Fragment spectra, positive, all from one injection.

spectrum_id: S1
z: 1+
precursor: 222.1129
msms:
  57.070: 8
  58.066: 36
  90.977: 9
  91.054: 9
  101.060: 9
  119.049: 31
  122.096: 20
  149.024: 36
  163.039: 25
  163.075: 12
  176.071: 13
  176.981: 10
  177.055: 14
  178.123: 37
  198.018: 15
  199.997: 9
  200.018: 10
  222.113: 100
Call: C12H16NO3+; most likely C12H15NO3 as [M+H]+. No structure assigned. Estimated probability 0.73. Elutes at 1.4 min.
Annotated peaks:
  57.070 C4H9+
  58.066 C3H8N+
  91.054 C7H7+
  101.060 C5H9O2+
  119.049 C8H7O+
  122.096 C8H12N+
  149.024 C8H5O3+ (C4H11N lost)
  163.039 C9H7O3+ (C3H9N lost)
  163.075 C10H11O2+ (C2H5NO lost)
  176.071 C10H10NO2+ (C2H6O lost)
  177.055 C10H9O3+ (C2H7N lost)
  178.123 C11H16NO+ (CO2 lost)
  222.113 precursor

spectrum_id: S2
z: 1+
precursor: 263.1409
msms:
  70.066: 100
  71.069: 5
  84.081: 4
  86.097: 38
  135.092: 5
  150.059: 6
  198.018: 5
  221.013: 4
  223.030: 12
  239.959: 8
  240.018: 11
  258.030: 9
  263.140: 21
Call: C11H23N2O3S+; most likely C11H22N2O3S as [M+H]+. No structure assigned. Likely class: Carboxylic acids and derivatives. This scan alone may not settle the call. Estimated probability 0.82. Elutes at 1.4 min.
Annotated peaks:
  70.066 C4H8N+
  86.097 C5H12N+
  135.092 C8H11N2+
  150.059 C5H12NO2S+
  263.140 precursor
Chance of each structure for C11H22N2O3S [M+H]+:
  methionylisoleucine, CCC(C)C(NC(=O)C(N)CCSC)C(=O)O (0.30)
  Met-Leu, CSCCC(N)C(=O)NC(CC(C)C)C(=O)O (0.14)
  none of these (0.56)

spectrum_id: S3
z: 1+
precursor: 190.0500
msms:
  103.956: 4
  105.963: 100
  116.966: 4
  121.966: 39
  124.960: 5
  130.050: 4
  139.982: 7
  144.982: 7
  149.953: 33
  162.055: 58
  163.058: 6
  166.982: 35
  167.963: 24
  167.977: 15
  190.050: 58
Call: Ion formula C10H8NO3+; adduct and structure open. This scan alone may not settle the call. Some main peaks are unassigned, so the spectrum may be mixed. Elutes at 1.4 min.

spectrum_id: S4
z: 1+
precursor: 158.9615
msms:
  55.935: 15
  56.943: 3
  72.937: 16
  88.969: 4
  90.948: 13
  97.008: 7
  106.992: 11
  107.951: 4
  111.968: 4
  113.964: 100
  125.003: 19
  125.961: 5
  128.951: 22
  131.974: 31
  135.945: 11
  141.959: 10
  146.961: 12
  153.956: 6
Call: Reads as inorganic or metal-containing ion. Estimated probability 0.80. Elutes at 1.4 min.

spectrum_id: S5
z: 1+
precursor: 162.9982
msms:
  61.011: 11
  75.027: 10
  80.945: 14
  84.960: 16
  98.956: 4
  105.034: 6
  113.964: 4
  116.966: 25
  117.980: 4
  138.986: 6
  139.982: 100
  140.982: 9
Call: Reads as inorganic or metal-containing ion. Estimated probability 0.80. Elutes at 1.5 min.

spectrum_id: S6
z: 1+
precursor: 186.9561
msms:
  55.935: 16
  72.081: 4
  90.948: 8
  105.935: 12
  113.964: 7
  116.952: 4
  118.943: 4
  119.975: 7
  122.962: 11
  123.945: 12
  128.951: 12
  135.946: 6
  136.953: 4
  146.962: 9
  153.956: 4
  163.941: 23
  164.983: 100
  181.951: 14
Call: Reads as inorganic or metal-containing ion. Estimated probability 0.80. Elutes at 1.5 min.

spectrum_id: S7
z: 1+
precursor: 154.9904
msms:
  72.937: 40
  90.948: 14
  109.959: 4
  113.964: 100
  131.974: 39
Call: Reads as inorganic or metal-containing ion. Estimated probability 0.80. Elutes at 1.5 min.

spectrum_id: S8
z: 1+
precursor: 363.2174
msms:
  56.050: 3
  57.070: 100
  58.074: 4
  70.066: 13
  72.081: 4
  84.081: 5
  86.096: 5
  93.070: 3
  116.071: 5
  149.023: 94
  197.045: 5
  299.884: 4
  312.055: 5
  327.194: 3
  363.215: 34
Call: Small ions: 70.066 C4H8N+, 57.070 C4H9+. Elutes at 1.5 min.

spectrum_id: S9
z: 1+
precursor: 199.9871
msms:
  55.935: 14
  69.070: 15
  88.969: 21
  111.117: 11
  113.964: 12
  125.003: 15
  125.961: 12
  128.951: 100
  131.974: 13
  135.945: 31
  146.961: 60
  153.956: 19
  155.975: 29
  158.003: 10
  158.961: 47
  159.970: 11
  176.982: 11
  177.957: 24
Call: Reads as inorganic or metal-containing ion. Estimated probability 0.80. Elutes at 1.5 min.

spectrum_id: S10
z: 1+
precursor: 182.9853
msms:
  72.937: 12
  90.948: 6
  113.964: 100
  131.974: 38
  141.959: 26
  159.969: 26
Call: Reads as inorganic or metal-containing ion. Estimated probability 0.80. Elutes at 1.5 min.

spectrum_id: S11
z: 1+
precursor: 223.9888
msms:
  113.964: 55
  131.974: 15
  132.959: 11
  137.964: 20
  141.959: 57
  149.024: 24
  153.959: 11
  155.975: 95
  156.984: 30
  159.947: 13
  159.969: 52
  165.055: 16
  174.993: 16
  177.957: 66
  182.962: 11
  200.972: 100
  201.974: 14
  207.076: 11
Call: Reads as inorganic or metal-containing ion. Estimated probability 0.80. Elutes at 1.5 min.

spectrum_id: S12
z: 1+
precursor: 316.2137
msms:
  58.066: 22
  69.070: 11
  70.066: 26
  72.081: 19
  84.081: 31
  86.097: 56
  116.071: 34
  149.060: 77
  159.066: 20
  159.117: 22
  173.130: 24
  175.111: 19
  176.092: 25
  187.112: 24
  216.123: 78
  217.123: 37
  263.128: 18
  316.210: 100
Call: Best ion formula, uncertain: C16H30NO5+. This scan alone may not settle the call. Estimated probability 0.53. Elutes at 1.5 min.
Annotated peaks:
  58.066 C3H8N+
  69.070 C5H9+
  70.066 C4H8N+
  72.081 C4H10N+
  84.081 C5H10N+
  86.097 C5H12N+
  116.071 C5H10NO2+
  149.060 C9H9O2+
  159.066 C7H11O4+
  159.117 C12H15+
  176.092 C7H14NO4+
  187.112 C13H15O+
  216.123 C10H18NO4+
  217.123 C14H17O2+ (C2H13NO3 lost)
  316.210 precursor
Chance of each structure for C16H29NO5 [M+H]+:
  COC(=O)CCC(=O)OCCN1C(C)(C)CC(O)CC1(C)C (0.25)
  none of these (0.75)

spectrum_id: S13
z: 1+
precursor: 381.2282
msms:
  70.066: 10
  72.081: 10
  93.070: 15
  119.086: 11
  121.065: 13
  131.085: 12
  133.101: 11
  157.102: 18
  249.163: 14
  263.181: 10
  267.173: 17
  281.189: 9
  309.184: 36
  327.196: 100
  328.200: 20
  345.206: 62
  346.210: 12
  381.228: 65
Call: C21H33O6+; most likely C21H32O6 as [M+H]+. No structure assigned. This scan alone may not settle the call. Estimated probability 0.74. Elutes at 1.5 min.
Annotated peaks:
  93.070 C7H9+
  119.086 C9H11+
  121.065 C8H9O+
  131.085 C10H11+
  133.101 C10H13+
  157.102 C12H13+
  249.163 C19H21+
  263.181 C20H23+
  267.173 C19H23O+
  281.189 C20H25O+
  309.184 C21H25O2+ (H8O4 lost)
  327.196 C21H27O3+ (3 H2O lost)
  345.206 C21H29O4+ (2 H2O lost)
  381.228 precursor

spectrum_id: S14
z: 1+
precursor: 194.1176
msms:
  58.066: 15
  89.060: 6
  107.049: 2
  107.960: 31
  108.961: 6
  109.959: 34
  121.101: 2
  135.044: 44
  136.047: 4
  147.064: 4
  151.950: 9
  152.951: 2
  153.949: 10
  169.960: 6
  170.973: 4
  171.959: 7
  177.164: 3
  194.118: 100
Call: C11H16NO2+; most likely C11H15NO2 as [M+H]+. No structure assigned. Elutes at 1.6 min.

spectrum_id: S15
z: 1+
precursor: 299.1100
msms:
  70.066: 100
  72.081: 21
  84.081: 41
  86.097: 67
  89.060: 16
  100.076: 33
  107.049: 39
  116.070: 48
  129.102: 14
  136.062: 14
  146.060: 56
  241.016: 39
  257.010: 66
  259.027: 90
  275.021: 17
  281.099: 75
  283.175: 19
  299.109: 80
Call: Precursor loses H2O to 281.099. Small ions: 116.070 C5H10NO2+, 89.060 C4H9O2+, 86.097 C5H12N+, 84.081 C5H10N+, 72.081 C4H10N+, 70.066 C4H8N+. Often a marker: 89.060 (polyethylene glycol unit), 86.097 (leucine or isoleucine immonium), 84.081 (lysine or pipecolate immonium); isomers are possible. Elutes at 1.6 min.

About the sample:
Sample origin: Rattus norvegicus
Instrument: Q Exactive
Study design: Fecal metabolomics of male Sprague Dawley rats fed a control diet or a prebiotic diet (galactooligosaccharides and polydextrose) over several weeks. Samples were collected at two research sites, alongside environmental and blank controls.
Material: feces
Study: ONR RatStudy
MassIVE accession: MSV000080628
